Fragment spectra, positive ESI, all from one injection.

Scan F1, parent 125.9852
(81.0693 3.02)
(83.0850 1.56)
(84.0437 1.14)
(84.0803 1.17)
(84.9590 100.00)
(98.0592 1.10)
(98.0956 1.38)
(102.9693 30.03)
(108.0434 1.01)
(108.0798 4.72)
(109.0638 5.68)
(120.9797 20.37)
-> Likely calcium adduct ion: CaC3H4NO2+. Estimated probability 0.65. RT 1.8 min.

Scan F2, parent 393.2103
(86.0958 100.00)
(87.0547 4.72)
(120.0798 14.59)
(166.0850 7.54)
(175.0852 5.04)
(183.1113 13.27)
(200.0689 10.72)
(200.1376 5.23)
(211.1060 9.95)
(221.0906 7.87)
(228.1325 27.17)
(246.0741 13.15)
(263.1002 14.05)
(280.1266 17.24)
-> Tentatively Leu-Asn-Phe, CC(C)CC(N)C(=O)NC(CC(N)=O)C(=O)NC(Cc1ccccc1)C(=O)O or a related isomer (C19H28N4O5, [M+H]+). Class: Polypeptides. Estimated probability 0.52. RT 2.1 min.
Peaks:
  m/z 86.0958 C5H12N+
  m/z 87.0547 C3H7N2O+
  m/z 120.0798 C8H10N+
  m/z 166.0850 C9H12NO2+
  m/z 175.0852 C10H11N2O+
  m/z 183.1113 C9H15N2O2+
  m/z 200.0689 C12H10NO2+
  m/z 200.1376 C9H18N3O2+
  m/z 211.1060 C10H15N2O3+
  m/z 221.0906 C11H13N2O3+
  m/z 228.1325 C10H18N3O3+
  m/z 246.0741 C13H12NO4+
  m/z 263.1002 C13H15N2O4+
  m/z 280.1266 C13H18N3O4+
Chance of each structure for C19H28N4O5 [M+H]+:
  Leu-Asn-Phe, CC(C)CC(N)C(=O)NC(CC(N)=O)C(=O)NC(Cc1ccccc1)C(=O)O 30%
  Ile-Asn-Phe, CCC(C)C(N)C(=O)NC(CC(N)=O)C(=O)NC(Cc1ccccc1)C(=O)O 10%
  something else 60%

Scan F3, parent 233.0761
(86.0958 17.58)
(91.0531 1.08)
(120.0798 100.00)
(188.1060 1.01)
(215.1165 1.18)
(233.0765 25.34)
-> Candidate ion formulas, none certain: C9H17N2OS2+ (score 0.15, explains 88%). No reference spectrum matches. RT 2.7 min.

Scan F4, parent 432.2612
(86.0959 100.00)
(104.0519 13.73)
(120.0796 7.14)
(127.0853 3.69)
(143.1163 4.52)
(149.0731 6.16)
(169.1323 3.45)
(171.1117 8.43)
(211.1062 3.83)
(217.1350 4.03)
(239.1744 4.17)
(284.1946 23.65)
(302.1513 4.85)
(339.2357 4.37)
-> Small ions: 171.1117 C8H15N2O2+, 120.0796 C8H10N+, 86.0959 C5H12N+. Possible markers: 86.0959 (leucine or isoleucine immonium). Candidate ion formulas, none certain: C19H38N5O4S+ (score 0.17, explains 97%). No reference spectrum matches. RT 2.2 min.

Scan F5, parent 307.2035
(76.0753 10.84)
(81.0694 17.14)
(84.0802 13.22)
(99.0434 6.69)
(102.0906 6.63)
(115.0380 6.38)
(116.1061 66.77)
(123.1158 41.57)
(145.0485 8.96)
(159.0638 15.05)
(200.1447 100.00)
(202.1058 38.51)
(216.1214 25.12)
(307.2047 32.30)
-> Small ions: 123.1158 C9H15+, 116.1061 C6H14NO+, 102.0906 C5H12NO+, 99.0434 C5H7O2+, 84.0802 C5H10N+, 81.0694 C6H9+, 76.0753 C3H10NO+. Formula: undetermined. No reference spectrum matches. RT 2.3 min.

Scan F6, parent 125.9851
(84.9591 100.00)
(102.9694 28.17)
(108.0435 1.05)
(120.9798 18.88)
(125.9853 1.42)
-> Likely calcium adduct ion: CaC3H4NO2+. Estimated probability 0.65. RT 2.7 min.

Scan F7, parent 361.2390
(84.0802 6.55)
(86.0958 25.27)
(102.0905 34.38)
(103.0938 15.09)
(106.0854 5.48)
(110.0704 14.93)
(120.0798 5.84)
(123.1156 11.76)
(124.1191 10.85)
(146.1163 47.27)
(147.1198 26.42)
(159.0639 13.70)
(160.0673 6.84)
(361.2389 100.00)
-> Ion C18H34NO6+, likely [M+H]+ of C18H33NO6; structure open. The selected precursor is its M+1 isotope peak. Estimated probability 0.73. RT 1.9 min.

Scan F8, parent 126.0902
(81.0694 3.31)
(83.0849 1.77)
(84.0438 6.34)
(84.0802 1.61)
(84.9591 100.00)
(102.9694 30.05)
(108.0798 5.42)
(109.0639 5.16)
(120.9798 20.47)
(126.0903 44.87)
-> The ion is C7H12NO+. Much of the strong signal is not assigned to this ion. RT 1.8 min.

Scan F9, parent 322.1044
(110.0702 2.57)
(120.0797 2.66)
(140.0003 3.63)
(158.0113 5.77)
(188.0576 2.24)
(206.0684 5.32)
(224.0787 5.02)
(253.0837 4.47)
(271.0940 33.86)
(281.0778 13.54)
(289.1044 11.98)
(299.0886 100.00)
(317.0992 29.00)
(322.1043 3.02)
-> Reads as metal adduct ion. Estimated probability 0.56. RT 1.8 min.

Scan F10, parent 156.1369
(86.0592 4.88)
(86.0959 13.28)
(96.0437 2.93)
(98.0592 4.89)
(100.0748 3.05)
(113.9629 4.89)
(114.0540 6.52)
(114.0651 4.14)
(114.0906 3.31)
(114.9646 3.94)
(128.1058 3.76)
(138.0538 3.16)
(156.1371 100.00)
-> Tentative composition C9H18NO+. Estimated probability 0.65. RT 2.7 min.
Peaks:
  m/z 86.0592 C4H8NO+
  m/z 86.0959 C5H12N+
  m/z 98.0592 C5H8NO+
  m/z 100.0748 C5H10NO+
  m/z 114.0906 C6H12NO+
  m/z 128.1058 C7H14NO+
  m/z 156.1371 precursor

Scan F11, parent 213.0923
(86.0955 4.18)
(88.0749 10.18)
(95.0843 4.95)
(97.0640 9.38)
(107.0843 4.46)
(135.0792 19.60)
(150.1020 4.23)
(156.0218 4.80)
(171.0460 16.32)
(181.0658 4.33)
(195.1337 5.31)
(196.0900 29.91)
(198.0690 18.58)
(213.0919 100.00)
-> Neutral losses: CH4O to 181.0658, C3H6 to 171.0460. Small ions: 135.0792 C9H11O+, 107.0843 C8H11+, 97.0640 C6H9O+, 95.0843 C7H11+. Formula: undetermined. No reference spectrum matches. RT 2.7 min.

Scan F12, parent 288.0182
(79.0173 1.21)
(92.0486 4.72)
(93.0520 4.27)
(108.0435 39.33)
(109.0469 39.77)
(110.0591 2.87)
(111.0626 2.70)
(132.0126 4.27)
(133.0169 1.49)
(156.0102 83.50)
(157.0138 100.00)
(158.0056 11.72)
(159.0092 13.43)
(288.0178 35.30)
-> Likely Cc1onc(NS(=O)(=O)c2ccc(N)cc2)c1Cl (C10H10ClN3O3S, [M+H]+). Estimated probability 0.73. RT 2.3 min.
Peaks:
  m/z 92.0486 C6H6N+ (*c1ccc(N)cc1)
  m/z 108.0435 C6H6NO+
  m/z 156.0102 C6H6NO2S+ (*S(=O)(=O)c1ccc(N)cc1)
  m/z 159.0092 C6H7O3S+
  m/z 288.0178 precursor
Chance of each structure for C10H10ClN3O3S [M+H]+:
  Cc1onc(NS(=O)(=O)c2ccc(N)cc2)c1Cl 73%
  something else 27%

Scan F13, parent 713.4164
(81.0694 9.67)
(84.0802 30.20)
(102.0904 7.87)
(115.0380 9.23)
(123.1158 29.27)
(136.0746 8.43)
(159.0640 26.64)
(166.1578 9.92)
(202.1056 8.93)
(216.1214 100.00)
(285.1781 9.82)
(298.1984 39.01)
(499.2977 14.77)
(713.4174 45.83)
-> Tentative composition C36H61N2O12+. Estimated probability 0.67. RT 2.5 min.
Peaks:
  m/z 81.0694 C6H9+
  m/z 84.0802 C5H10N+
  m/z 102.0904 C5H12NO+
  m/z 115.0380 C5H7O3+
  m/z 123.1158 C9H15+
  m/z 136.0746 C8H10NO+
  m/z 159.0640 C7H11O4+
  m/z 166.1578 C11H20N+
  m/z 202.1056 C9H16NO4+
  m/z 216.1214 C10H18NO4+
  m/z 285.1781 C14H25N2O4+
  m/z 298.1984 C16H28NO4+
  m/z 499.2977 C25H43N2O8+
  m/z 713.4174 precursor

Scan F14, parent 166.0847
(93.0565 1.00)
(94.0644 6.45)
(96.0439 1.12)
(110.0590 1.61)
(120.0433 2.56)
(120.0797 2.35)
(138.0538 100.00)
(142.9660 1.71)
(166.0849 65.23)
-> Tentatively benzocaine, CCOC(=O)c1ccc(N)cc1 (C9H11NO2, [M+H]+). Estimated probability 0.67. RT 2.9 min.
Peaks:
  m/z 94.0644 C6H8N+
  m/z 138.0538 C7H8NO2+
  m/z 166.0849 precursor
Chance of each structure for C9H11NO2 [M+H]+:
  benzocaine, CCOC(=O)c1ccc(N)cc1 67%
  Ethyl 3-aminobenzoate, CCOC(=O)c1cccc(N)c1 10%
  something else 23%

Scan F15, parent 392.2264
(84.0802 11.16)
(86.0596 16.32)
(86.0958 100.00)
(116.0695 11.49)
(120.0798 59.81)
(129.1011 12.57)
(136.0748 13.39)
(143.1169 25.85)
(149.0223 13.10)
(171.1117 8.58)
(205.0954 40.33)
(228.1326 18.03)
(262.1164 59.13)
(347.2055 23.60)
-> Ion C19H30N5O4+, likely [M+H]+ of C19H29N5O4; structure open. This scan alone may not settle the call. Estimated probability 0.80. RT 2.0 min.
Peaks:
  m/z 84.0802 C5H10N+
  m/z 86.0596 C4H8NO+
  m/z 86.0958 C5H12N+
  m/z 116.0695 C5H10NO2+
  m/z 120.0798 C8H10N+
  m/z 129.1011 C6H13N2O+
  m/z 136.0748 C8H10NO+
  m/z 143.1169 C7H15N2O+
  m/z 149.0223 C8H5O3+
  m/z 171.1117 C8H15N2O2+
  m/z 205.0954 C11H13N2O2+
  m/z 228.1326 C10H18N3O3+
  m/z 262.1164 C13H16N3O3+
  m/z 347.2055 C18H27N4O3+

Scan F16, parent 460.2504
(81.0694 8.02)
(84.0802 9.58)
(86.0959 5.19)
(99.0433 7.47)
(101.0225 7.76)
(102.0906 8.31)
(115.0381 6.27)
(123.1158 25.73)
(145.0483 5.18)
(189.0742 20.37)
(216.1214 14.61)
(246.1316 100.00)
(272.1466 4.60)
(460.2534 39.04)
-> Ion C22H38NO9+, likely [M+H]+ of C22H37NO9; structure open. Estimated probability 0.87. RT 2.1 min.
Peaks:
  m/z 81.0694 C6H9+
  m/z 84.0802 C5H10N+
  m/z 86.0959 C5H12N+
  m/z 99.0433 C5H7O2+
  m/z 101.0225 C4H5O3+
  m/z 102.0906 C5H12NO+
  m/z 115.0381 C5H7O3+
  m/z 123.1158 C9H15+
  m/z 145.0483 C6H9O4+
  m/z 189.0742 C8H13O5+
  m/z 216.1214 C10H18NO4+
  m/z 246.1316 C11H20NO5+
  m/z 272.1466 C13H22NO5+
  m/z 460.2534 precursor
Chance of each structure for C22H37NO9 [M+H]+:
  COC(=O)CCC(=O)OC1CC(C)(C)N(CCOC(=O)CCC(=O)OCCO)C(C)(C)C1 (in silico) 20%
  something else 80%

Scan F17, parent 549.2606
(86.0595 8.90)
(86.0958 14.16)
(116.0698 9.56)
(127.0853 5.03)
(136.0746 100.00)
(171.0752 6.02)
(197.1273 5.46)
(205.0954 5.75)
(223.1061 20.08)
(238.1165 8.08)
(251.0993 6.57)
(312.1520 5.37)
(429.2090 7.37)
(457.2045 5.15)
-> Ion C25H37N6O8+, likely [M+H]+ of C25H36N6O8; structure open. Class: Polypeptides. This scan alone may not settle the call. Estimated probability 0.85. RT 2.0 min.
Peaks:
  m/z 86.0595 C4H8NO+
  m/z 86.0958 C5H12N+
  m/z 116.0698 C5H10NO2+
  m/z 127.0853 C6H11N2O+
  m/z 136.0746 C8H10NO+
  m/z 171.0752 C7H11N2O3+
  m/z 197.1273 C10H17N2O2+
  m/z 205.0954 C11H13N2O2+
  m/z 223.1061 C11H15N2O3+
  m/z 238.1165 C11H16N3O3+
  m/z 312.1520 C14H22N3O5+
  m/z 429.2090 C22H29N4O5+
  m/z 457.2045 C23H29N4O6+

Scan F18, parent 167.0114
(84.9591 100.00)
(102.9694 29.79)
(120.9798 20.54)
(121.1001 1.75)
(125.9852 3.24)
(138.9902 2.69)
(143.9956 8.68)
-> Reads as inorganic or metal-containing ion. Estimated probability 0.80. RT 2.8 min.

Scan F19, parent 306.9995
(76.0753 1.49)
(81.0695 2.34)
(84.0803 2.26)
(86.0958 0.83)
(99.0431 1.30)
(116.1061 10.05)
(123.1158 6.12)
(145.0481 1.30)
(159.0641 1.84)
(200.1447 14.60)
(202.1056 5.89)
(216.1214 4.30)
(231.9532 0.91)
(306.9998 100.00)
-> The ion is C10H9ClN4NaO2S+. This ion alone may not settle the call. RT 2.3 min.

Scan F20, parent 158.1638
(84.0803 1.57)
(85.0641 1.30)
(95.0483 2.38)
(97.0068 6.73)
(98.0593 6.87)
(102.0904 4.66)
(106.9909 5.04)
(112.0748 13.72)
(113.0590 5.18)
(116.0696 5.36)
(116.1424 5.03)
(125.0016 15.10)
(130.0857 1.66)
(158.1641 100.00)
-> Small ions: 116.1424 C7H18N+, 84.0803 C5H10N+. Formula: undetermined. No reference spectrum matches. RT 2.6 min.

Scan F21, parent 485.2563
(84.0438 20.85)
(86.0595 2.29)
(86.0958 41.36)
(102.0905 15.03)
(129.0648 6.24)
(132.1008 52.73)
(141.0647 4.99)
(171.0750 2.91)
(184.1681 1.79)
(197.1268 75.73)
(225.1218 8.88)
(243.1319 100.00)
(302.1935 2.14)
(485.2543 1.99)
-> Tentative composition C22H37N4O8+. Class: Carboxylic acids and derivatives. Estimated probability 0.90. RT 1.9 min.
Peaks:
  m/z 84.0438 C4H6NO+
  m/z 86.0958 C5H12N+
  m/z 102.0905 C5H12NO+
  m/z 129.0648 C5H9N2O2+
  m/z 132.1008 C6H14NO2+
  m/z 141.0647 C6H9N2O2+
  m/z 197.1268 C10H17N2O2+
  m/z 225.1218 C11H17N2O3+
  m/z 243.1319 C11H19N2O4+
  m/z 485.2543 precursor

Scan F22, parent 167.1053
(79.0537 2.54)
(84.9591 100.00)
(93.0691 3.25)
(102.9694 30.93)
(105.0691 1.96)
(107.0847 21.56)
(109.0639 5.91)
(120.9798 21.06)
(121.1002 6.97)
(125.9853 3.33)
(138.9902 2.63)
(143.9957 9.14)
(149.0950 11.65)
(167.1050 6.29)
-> Tentative composition C10H15O2+. Much of the strong signal is not assigned to this ion. RT 2.2 min.

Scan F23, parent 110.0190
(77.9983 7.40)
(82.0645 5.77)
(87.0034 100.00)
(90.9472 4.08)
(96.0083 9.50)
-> Likely magnesium adduct ion: MgC2H4N3O+. This scan alone may not settle the call. Estimated probability 0.90. RT 2.7 min.

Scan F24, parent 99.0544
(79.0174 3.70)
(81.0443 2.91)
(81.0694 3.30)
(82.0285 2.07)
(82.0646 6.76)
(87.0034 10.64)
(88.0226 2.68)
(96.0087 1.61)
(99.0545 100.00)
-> Ion C4H7N2O+, likely [M+H]+ of C4H6N2O; structure open. RT 2.6 min.

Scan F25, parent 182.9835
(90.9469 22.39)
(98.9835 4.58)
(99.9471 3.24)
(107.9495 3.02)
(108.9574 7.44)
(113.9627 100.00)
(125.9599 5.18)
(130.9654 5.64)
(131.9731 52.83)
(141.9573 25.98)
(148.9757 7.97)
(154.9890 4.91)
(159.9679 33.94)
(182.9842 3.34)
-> Reads as inorganic or metal-containing ion. Estimated probability 0.80. RT 2.6 min.

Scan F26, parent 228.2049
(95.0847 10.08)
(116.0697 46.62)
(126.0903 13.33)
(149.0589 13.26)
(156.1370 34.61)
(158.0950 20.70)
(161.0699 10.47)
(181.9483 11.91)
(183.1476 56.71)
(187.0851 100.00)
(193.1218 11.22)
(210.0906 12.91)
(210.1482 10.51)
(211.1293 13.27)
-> Tentative composition C12H26N3O+. This scan alone may not settle the call. RT 2.7 min.

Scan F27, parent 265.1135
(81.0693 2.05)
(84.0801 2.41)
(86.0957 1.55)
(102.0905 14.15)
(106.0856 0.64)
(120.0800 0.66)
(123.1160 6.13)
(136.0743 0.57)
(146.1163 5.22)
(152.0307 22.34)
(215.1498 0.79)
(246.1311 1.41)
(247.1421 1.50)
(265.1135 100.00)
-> Ion C11H18N2NaO4+, likely [M+Na]+ of C11H18N2O4; structure open. Estimated probability 0.78. RT 1.8 min.
Peaks:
  m/z 81.0693 C6H9+
  m/z 84.0801 C5H10N+
  m/z 86.0957 C5H12N+
  m/z 102.0905 C5H12NO+
  m/z 123.1160 C9H15+
  m/z 146.1163 C7H16NO2+
  m/z 152.0307 C5H7NNaO3+
  m/z 265.1135 precursor
Chance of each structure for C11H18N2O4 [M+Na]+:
  Pyroglutamylleucine, CC(C)CC(NC(=O)C1CCC(=O)N1)C(=O)O 10%
  CC(C)CC1NC(=O)C(CCC(=O)O)NC1=O 7%
  PyroglutamylIsoleucine, CCC(C)C(NC(=O)C1CCC(=O)N1)C(=O)O 5%
  something else 78%

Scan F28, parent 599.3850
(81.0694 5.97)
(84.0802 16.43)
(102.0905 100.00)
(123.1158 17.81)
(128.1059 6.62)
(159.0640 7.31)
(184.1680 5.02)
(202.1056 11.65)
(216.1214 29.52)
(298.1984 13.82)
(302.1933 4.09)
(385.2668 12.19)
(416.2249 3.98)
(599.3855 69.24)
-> Candidate ion formulas, none certain: C31H55N2O9+ (score 0.57, explains 100%). If C31H55N2O9+: main product ions: 385.2668 C20H37N2O5+, 302.1933 C15H28NO5+, 298.1984 C16H28NO4+, 216.1214 C10H18NO4+, 202.1056 C9H16NO4+, 184.1680 C11H22NO+, 159.0640 C7H11O4+, 128.1059 C7H14NO+, 123.1158 C9H15+, 102.0905 C5H12NO+, 84.0802 C5H10N+, 81.0694 C6H9+. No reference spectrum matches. RT 2.1 min.

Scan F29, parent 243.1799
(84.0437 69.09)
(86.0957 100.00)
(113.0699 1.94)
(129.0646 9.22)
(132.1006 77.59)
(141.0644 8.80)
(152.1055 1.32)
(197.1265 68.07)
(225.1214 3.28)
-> Small ions: 141.0644 C6H9N2O2+, 132.1006 C6H14NO2+, 129.0646 C5H9N2O2+, 86.0957 C5H12N+, 84.0437 C4H6NO+. Possible markers: 86.0957 (leucine or isoleucine immonium), 84.0437 (glutamate or glutamine fragment). Candidate ion formulas, none certain: C11H23N4O2+ (score 0.39, explains 96%). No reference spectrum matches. RT 1.8 min.

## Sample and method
Source: Homo sapiens
MS platform: Q Exactive
Preparation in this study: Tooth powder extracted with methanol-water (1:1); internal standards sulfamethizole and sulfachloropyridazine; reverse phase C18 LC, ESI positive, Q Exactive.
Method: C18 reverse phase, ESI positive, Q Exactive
Material: tooth powder
Clinical group: no disease reported
Extract: methanol-water (1:1)
Study: phase2 1000 teeth
